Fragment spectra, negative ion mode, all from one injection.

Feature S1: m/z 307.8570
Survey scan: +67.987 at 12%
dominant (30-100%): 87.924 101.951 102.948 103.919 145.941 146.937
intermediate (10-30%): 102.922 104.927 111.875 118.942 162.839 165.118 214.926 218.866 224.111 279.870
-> Likely inorganic or metal-containing ion. Retention 2.3 min. Energy setting: 30.

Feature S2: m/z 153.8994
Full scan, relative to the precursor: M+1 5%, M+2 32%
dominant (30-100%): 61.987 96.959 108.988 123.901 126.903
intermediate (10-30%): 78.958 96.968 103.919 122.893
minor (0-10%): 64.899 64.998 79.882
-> Likely inorganic or metal-containing ion. Retention 1.4 min. Energy setting: 30.

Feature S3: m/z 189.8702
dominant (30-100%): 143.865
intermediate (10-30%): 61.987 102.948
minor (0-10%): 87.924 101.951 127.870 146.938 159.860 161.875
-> Likely inorganic or metal-containing ion. The spectrum may be mixed. Retention 1.4 min. Energy setting: 30.

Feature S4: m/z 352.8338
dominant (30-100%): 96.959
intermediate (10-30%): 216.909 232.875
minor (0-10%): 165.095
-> Likely inorganic or metal-containing ion. Retention 1.0 min. Energy setting: 30.

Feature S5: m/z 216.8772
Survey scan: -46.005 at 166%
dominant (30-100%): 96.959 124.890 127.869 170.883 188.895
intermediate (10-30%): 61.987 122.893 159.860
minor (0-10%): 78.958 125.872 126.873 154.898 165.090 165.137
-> Likely inorganic or metal-containing ion. Retention 1.4 min. Energy setting: 30.

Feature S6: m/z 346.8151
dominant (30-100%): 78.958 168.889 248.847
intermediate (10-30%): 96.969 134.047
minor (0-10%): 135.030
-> Likely inorganic or metal-containing ion. The spectrum may be mixed. Retention 1.0 min. Energy setting: 30.

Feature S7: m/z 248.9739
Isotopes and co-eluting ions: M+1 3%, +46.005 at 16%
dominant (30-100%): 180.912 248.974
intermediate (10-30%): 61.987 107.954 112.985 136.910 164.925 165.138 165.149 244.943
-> Likely inorganic or metal-containing ion. Retention 2.5 min. Energy setting: 30.

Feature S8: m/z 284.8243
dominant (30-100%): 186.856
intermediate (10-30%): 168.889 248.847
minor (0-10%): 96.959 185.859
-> Likely inorganic or metal-containing ion. The spectrum may be mixed. Retention 1.0 min. Energy setting: 30.

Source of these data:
MS platform: Thermo Q Exactive Orbitrap
Preparation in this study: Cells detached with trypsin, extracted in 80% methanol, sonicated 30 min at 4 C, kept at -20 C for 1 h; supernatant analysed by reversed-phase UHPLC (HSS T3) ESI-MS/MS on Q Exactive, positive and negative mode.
Method: negative mode, reversed phase
Run type: pooled QC
This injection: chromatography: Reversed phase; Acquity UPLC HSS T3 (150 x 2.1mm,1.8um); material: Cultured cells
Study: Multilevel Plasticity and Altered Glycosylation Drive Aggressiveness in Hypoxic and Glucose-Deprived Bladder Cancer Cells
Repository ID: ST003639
